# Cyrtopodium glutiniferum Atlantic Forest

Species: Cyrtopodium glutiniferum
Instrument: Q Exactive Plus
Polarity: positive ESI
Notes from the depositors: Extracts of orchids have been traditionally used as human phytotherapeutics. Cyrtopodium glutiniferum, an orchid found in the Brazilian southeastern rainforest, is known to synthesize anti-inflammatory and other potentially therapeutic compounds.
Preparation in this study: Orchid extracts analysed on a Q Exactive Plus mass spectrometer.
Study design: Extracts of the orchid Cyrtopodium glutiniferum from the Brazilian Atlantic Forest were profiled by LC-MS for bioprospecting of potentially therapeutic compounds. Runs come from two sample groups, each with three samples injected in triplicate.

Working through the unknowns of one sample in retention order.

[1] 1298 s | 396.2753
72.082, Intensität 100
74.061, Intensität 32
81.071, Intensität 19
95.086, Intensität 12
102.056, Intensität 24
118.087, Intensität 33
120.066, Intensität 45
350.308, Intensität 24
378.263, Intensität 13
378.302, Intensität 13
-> C22H38NO5+; most likely C22H37NO5 as [M+H]+. No structure assigned. This scan alone may not settle the call.
Peak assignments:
  120.066 C4H10NO3+
  118.087 C5H12NO2+
  102.056 C4H8NO2+
  95.086 C7H11+
  81.071 C6H9+
  74.061 C3H8NO+
  72.082 C4H10N+

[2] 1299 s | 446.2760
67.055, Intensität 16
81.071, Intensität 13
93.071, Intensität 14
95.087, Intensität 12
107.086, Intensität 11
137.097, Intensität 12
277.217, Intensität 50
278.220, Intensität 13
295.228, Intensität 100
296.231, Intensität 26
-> C22H40NO8+; most likely C22H36O8 as [M+NH4]+. No structure assigned.
Peak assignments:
  295.228 C18H31O3+
  277.217 C18H29O2+
  137.097 C9H13O+
  107.086 C8H11+
  95.087 C7H11+
  93.071 C7H9+
  81.071 C6H9+
  67.055 C5H7+

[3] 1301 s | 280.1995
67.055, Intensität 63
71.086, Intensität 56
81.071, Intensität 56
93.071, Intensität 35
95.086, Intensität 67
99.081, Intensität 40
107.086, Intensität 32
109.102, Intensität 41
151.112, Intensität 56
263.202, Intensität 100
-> Best ion formula, uncertain: C17H27O3+. What was isolated is the M+1 isotope of that ion.

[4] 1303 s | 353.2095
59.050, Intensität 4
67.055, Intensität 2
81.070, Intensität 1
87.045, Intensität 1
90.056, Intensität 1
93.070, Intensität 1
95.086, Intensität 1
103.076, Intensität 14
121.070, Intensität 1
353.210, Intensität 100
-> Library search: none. Tentative formulas, best first: C16H34O6P+ 0.70; C21H30NaO3+ 0.18. If right, neutral C16H33O6P, [M+H]+. Assuming C16H34O6P+: peaks explained: 103.076 C5H11O2+, 95.086 C7H11+, 93.070 C7H9+, 87.045 C4H7O2+, 81.070 C6H9+, 67.055 C5H7+, 59.050 C3H7O+.

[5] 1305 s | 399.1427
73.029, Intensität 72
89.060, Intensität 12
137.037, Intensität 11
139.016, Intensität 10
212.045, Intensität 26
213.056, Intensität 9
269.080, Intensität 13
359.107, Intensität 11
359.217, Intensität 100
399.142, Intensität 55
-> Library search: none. No formula scored well. Small ions: 89.060 C4H9O2+, 73.029 C3H5O2+.

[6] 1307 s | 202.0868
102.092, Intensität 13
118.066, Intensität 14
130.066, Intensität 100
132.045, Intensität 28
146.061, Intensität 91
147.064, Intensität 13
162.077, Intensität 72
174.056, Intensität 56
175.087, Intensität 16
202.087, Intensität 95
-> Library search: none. No formula scored well. Precursor loses C2H4 to 174.056. Small ions: 146.061 C9H8NO+, 130.066 C9H8N+, 118.066 C8H8N+.

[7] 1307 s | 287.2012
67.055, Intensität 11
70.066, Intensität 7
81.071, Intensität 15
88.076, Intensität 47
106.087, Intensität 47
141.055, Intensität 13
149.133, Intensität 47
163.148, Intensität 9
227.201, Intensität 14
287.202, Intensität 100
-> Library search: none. No formula scored well. Small ions: 149.133 C11H17+, 81.071 C6H9+, 70.066 C4H8N+, 67.055 C5H7+.

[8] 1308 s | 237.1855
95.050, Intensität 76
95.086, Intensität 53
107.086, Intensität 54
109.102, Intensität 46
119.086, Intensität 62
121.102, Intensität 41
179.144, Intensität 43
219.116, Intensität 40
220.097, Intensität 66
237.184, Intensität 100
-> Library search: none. No formula scored well. Small ions: 121.102 C9H13+, 119.086 C9H11+, 109.102 C8H13+, 107.086 C8H11+, 95.086 C7H11+, 95.050 C6H7O+.

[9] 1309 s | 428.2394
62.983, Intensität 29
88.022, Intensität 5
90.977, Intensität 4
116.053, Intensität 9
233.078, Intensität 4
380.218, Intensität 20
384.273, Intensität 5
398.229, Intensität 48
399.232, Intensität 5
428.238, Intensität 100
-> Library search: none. No formula scored well. Precursor loses CH2O to 398.229.

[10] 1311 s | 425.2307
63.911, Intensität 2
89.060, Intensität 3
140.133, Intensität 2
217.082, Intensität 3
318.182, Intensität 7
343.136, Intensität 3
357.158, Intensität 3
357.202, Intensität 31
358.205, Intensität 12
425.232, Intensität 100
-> Ion formula C24H34NaO5+; adduct and structure open. Another ion of the same compound would help confirm this.

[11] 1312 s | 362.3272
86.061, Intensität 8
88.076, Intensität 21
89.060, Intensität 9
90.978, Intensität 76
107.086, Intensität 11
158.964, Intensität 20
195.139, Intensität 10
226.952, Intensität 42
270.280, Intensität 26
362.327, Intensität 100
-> Best ion formula, uncertain: C20H44NO4+.

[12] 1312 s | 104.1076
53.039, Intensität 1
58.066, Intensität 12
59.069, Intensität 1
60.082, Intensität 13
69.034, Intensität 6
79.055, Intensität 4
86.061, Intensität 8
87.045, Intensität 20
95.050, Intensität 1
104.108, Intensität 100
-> Ion formula C5H14NO+; adduct and structure open.

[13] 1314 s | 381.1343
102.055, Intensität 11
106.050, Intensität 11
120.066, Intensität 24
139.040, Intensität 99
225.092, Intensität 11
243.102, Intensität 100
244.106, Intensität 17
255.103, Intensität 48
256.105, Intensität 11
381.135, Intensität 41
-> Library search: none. No formula scored well. Small ions: 139.040 C7H7O3+, 120.066 C4H10NO3+, 106.050 C3H8NO3+, 102.055 C4H8NO2+.

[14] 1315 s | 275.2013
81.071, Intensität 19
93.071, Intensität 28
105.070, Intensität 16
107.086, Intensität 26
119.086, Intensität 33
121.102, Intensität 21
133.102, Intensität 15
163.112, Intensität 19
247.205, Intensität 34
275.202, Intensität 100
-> Ion formula C18H27O2+; adduct and structure open.
Peak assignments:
  275.202 C18H27O2+ precursor
  163.112 C11H15O+
  133.102 C10H13+
  121.102 C9H13+
  119.086 C9H11+
  107.086 C8H11+
  105.070 C8H9+
  93.071 C7H9+
  81.071 C6H9+

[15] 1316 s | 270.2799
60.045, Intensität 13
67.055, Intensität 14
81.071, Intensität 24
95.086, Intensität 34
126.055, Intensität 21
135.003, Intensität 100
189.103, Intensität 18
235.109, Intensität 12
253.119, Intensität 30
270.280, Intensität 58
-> C17H36NO+; most likely C17H35NO as [M+H]+. No structure assigned.

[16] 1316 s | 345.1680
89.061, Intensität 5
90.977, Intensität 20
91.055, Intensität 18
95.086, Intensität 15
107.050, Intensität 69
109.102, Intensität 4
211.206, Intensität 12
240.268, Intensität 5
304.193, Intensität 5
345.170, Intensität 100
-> C18H26NaO5+; most likely C18H26O5 as [M+Na]+. No structure assigned.
Structure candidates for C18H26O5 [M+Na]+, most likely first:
  Cytosporone b, CCCCCCCC(=O)c1c(O)cc(O)cc1CC(=O)OCC, p=23%
  not listed, p=77%
Peak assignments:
  345.170 C18H26NaO5+ precursor
  109.102 C8H13+
  107.050 C7H7O+
  95.086 C7H11+
  91.055 C7H7+

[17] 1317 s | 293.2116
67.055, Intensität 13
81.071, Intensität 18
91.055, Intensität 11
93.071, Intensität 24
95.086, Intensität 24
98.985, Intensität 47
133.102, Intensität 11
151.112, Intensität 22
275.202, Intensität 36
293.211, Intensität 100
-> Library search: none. No formula scored well. Precursor loses H2O to 275.202. Small ions: 133.102 C10H13+, 95.086 C7H11+, 93.071 C7H9+, 91.055 C7H7+, 81.071 C6H9+, 67.055 C5H7+.

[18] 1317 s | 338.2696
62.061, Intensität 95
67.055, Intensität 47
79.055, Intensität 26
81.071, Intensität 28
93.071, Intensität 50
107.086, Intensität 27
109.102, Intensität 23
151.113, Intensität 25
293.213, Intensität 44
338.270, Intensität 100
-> A weak lead: NAE 18:3;O, C20H35NO3, [M+H]+.
Peak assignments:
  338.270 C20H36NO3+ precursor
  293.213 C18H29O3+
  151.113 C10H15O+
  109.102 C8H13+
  107.086 C8H11+
  93.071 C7H9+
  81.071 C6H9+
  79.055 C6H7+
  67.055 C5H7+
  62.061 C2H8NO+

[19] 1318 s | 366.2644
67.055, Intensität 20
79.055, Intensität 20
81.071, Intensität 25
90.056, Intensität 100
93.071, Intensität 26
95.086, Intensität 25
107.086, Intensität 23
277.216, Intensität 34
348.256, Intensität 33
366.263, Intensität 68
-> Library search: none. No formula scored well. Small ions: 107.086 C8H11+, 95.086 C7H11+, 93.071 C7H9+, 90.056 C3H8NO2+, 81.071 C6H9+, 79.055 C6H7+, 67.055 C5H7+.

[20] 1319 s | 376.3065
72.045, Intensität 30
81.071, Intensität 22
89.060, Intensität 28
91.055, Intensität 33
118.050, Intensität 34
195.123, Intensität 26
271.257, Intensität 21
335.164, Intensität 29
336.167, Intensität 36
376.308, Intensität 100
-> C20H42NO5+; most likely C20H41NO5 as [M+H]+. No structure assigned. This scan alone may not settle the call.
Structure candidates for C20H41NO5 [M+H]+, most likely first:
  CCCCCCCCCCCCCCC(O)C(O)C(CO)NCC(=O)O (in silico), p=17%
  not listed, p=83%
Peak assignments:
  376.308 C20H42NO5+ precursor
  195.123 C8H19O5+
  118.050 C4H8NO3+
  91.055 C7H7+
  81.071 C6H9+
  72.045 C3H6NO+

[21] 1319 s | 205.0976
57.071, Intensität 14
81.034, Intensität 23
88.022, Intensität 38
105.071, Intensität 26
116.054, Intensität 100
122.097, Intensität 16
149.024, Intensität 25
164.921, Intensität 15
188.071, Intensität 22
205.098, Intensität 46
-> Best ion formula, uncertain: C11H13N2O2+.

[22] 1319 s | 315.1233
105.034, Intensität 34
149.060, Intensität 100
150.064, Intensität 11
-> Likely Diethylene glycol dibenzoate, O=C(OCCOCCOC(=O)c1ccccc1)c1ccccc1 (C18H18O5, [M+H]+).
Structure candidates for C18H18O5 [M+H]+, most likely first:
  Diethylene glycol dibenzoate, O=C(OCCOCCOC(=O)c1ccccc1)c1ccccc1, p=84%
  not listed, p=16%
Peak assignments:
  149.060 C9H9O2+ (piece *CCOC(=O)c1ccccc1)
  105.034 C7H5O+ benzoyl

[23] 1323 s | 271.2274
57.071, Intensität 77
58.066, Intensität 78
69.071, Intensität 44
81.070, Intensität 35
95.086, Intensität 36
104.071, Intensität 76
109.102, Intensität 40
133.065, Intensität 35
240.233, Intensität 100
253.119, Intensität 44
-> Best ion formula, uncertain: C16H31O3+.

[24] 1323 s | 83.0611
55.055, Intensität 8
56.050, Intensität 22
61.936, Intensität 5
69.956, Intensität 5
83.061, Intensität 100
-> Best ion formula, uncertain: C4H7N2+.
Structure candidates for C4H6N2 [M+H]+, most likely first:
  Fomepizole, Cc1cn[nH]c1, p=12%
  4-methylimidazole, Cc1cnc[nH]1, p=6%
  1-Methylimidazole, Cn1ccnc1, p=5%
  2-Methylimidazole, Cc1ncc[nH]1, p=4%
  not listed, p=73%
Peak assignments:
  83.061 C4H7N2+ precursor
  56.050 C3H6N+

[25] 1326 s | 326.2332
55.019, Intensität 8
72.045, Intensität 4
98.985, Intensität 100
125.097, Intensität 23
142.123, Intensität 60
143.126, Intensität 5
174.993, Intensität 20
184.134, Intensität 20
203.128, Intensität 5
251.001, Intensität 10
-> Best ion formula, uncertain: C18H32NO4+. Another ion of the same compound would help confirm this. Some main peaks are unassigned, so the spectrum may be mixed.

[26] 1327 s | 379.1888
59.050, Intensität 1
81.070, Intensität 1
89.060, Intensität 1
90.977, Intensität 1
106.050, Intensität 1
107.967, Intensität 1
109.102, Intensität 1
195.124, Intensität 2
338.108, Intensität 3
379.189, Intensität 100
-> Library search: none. No formula scored well. Small ions: 109.102 C8H13+, 106.050 C3H8NO3+, 89.060 C4H9O2+, 81.070 C6H9+.

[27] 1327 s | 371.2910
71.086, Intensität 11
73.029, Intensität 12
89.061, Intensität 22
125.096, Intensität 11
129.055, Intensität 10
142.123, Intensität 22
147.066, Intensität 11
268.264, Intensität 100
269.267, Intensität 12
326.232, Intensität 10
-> Best ion formula, uncertain: C20H39N2O4+.
Peak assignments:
  268.264 C17H34NO+
  147.066 C6H11O4+
  142.123 C8H16NO+
  129.055 C6H9O3+
  125.096 C8H13O+
  73.029 C3H5O2+
  71.086 C5H11+

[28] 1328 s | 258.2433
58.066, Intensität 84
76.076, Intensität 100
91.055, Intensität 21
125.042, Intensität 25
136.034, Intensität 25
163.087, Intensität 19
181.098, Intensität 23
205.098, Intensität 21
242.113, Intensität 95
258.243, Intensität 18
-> C15H32NO2+; most likely C15H31NO2 as [M+H]+. No structure assigned.

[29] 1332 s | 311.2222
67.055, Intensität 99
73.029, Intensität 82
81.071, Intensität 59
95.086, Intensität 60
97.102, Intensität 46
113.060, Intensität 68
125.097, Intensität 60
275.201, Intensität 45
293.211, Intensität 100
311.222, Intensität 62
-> Ion formula C18H31O4+; adduct and structure open.
Peak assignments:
  311.222 C18H31O4+ precursor
  125.097 C8H13O+
  113.060 C6H9O2+
  97.102 C7H13+
  95.086 C7H11+
  81.071 C6H9+
  73.029 C3H5O2+
  67.055 C5H7+

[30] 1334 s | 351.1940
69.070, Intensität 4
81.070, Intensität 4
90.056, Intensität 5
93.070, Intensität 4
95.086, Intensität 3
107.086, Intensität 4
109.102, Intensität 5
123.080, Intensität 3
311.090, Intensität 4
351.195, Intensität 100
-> Best ion formula, uncertain: C21H28NaO3+.
Peak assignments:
  351.195 C21H28NaO3+ precursor
  109.102 C8H13+
  107.086 C8H11+
  95.086 C7H11+
  93.070 C7H9+
  81.070 C6H9+
  69.070 C5H9+
